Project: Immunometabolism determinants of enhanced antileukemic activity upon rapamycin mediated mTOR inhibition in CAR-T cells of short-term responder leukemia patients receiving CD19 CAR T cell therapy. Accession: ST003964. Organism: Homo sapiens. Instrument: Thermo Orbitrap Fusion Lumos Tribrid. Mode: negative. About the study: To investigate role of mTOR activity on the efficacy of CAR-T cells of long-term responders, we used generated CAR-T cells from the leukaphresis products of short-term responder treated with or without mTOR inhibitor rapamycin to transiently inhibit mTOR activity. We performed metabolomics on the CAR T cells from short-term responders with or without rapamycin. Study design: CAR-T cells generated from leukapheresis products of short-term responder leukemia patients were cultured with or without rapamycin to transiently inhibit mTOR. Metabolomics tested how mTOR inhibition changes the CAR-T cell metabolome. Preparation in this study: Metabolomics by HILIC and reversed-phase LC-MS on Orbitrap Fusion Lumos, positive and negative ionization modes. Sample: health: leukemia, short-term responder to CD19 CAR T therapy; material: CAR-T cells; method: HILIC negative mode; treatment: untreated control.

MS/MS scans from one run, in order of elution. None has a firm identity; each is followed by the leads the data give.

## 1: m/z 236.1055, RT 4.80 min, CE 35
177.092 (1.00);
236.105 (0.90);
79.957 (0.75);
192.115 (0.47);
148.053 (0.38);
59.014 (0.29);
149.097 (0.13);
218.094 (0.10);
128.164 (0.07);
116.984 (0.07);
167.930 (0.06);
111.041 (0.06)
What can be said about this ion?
Neutral losses: CO2 to 192.115. Small ions: 59.014 C2H3O2-. Formula: undetermined. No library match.

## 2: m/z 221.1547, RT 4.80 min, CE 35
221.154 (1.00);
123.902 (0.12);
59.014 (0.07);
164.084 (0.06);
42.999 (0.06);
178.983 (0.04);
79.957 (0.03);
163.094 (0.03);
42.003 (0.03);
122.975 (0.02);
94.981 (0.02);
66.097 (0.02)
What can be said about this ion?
Likely formula C14H22O2 ([M-H]-, ion C14H21O2-).

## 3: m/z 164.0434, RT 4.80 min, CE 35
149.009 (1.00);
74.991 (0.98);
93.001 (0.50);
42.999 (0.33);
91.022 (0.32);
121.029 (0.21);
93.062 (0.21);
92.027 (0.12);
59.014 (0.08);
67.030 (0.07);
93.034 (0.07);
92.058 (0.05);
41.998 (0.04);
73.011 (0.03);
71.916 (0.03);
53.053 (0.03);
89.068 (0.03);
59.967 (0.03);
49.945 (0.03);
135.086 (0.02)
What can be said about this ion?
Small ions: 67.030 C3H3N2-, 59.014 C2H3O2-. Formula: undetermined. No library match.
